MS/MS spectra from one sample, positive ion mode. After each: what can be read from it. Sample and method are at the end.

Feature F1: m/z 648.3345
strong (>30%): 219.136 472.301 [C26H43NNaO5+] 648.341 [C32H51NNaO11+ (precursor)]
medium (5-30%): 156.101 173.133 [C13H17+] 214.983 219.084 223.098 [C12H15O4+] 287.201 301.118 473.308 476.345 568.917 605.337 [C31H50NaO10+]
Which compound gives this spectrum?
Tentative composition C32H51NNaO11+. A better scan would help confirm this. It comes off at 206 s.
Ranked candidates for C32H51NO11 [M+Na]+: CC(CCC(=O)NCC(=O)O)C1CCC2C3CCC4CC(OC5OC(C(=O)O)C(O)C(O)C5O)CCC4(C)C3CC(O)C12C (in silico), p=0.06 | Glycochenodeoxycholic acid 3-glucuronide, CC(CCC(=O)NCC(=O)O)C1CCC2C3C(O)CC4CC(OC5OC(C(=O)O)C(O)C(O)C5O)CCC4(C)C3CCC12C, p=0.04 | not listed, p=0.90

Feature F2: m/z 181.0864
strong (>30%): 181.086 [C10H13O3+ (precursor)]
medium (5-30%): 81.985 139.038 [C7H7O3+] 163.076 [C10H11O2+]
weak (<5%): 83.047 147.115
Identity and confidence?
C10H13O3+; most likely C10H12O3 as [M+H]+. No structure assigned. It comes off at 204 s.
Ranked candidates for C10H12O3 [M+H]+: 4-hydroxy-5-(2-methylpropyl)cyclohexa-3,5-diene-1,2-dione, CC(C)CC1=CC(=O)C(=O)C=C1O, p=0.13 | 2-methyl-3,6,7,8-tetrahydro-2H-chromene-4,5-dione, CC1CC(=O)C2=C(CCCC2=O)O1, p=0.06 | 2-methyl-5-propoxycyclohexa-2,5-diene-1,4-dione, CCCOC1=CC(=O)C(C)=CC1=O, p=0.05 | 2,3-dihydroxy-5-propan-2-ylcyclohepta-2,4,6-trien-1-one, CC(C)c1ccc(=O)c(O)c(O)c1, p=0.04 | not listed, p=0.72

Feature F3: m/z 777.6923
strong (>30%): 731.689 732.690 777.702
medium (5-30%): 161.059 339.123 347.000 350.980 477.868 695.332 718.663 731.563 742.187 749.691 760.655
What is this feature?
Tentative composition C47H94NaO6+. A better scan would help confirm this. It comes off at 202 s.

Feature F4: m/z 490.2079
strong (>30%): 314.178 [C19H24NO3+]
medium (5-30%): 159.079 [C11H11O+] 169.065 [C12H9O+] 170.064 [C4H12NO6+] 196.048 220.087 229.088 250.997 273.232 315.164 359.151 [C20H23O6+] 392.206 [C21H30NO6+] 464.939 476.148
Annotation?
C25H32NO9+; most likely C25H31NO9 as [M+H]+. No structure assigned. A better scan would help confirm this. It comes off at 192 s.
Ranked candidates for C25H31NO9 [M+H]+: COc1cc(C=CC=CC=CC(=O)N2CCCCC2)ccc1OC1OC(C(=O)O)C(O)C(O)C1O (in silico), p=0.10 | not listed, p=0.90

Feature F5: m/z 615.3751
strong (>30%): 367.302 385.311 [C26H41O2+] 386.318 403.320 [C26H43O3+] 404.325
medium (5-30%): 215.175 241.195 [C18H25+] 258.135 317.151 [C22H21O2+] 413.137 421.333 [C26H45O4+] 561.346 [C32H49O8+] 584.256 585.260
Best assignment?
Tentative composition C32H55O11+. Class: Steroids and steroid derivatives. It comes off at 201 s.

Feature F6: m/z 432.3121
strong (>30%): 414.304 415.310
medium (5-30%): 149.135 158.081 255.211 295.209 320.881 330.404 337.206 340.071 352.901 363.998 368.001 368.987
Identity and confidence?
Tentative composition C26H42NO4+. Much of the strong signal is not assigned to this ion. It comes off at 207 s.

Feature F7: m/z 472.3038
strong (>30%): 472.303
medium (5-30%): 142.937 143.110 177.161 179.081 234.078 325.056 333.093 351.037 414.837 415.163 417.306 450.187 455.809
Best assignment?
Ion formula C26H43NNaO5+; adduct and structure open. Another ion of the same compound would help confirm this. It comes off at 207 s.

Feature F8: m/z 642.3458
strong (>30%): 412.283 [C26H38NO3+] 430.293 [C26H40NO4+] 448.305 [C26H42NO5+]
medium (5-30%): 335.250 337.251 [C24H33O+] 338.251 348.066 413.291 [C23H41O6+] 431.296 449.312 [C23H45O8+] 450.322 [C26H44NO5+] 466.312 [C26H44NO6+] 467.330 607.325
Identity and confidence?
Tentative composition C32H52NO12+. It comes off at 191 s.
Ranked candidates for C32H51NO12 [M+H]+: CC(CCC(=O)NCC(=O)O)C1CCC2C3C(O)CC4CC(OC5OC(C(=O)O)C(O)C(O)C5O)CCC4(C)C3CC(O)C12C, p=0.39 | not listed, p=0.61

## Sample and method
Sample origin: Homo sapiens
Mass spectrometer: maXis
Preparation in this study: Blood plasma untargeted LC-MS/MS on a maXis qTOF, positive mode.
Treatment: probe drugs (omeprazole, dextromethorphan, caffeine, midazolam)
Time: 300 min after dosing
Material: blood plasma
Method: LC-MS/MS positive mode maXis
Clinical group: after antibiotics
Data set: INN - Drug Metabolism Blood
Keywords: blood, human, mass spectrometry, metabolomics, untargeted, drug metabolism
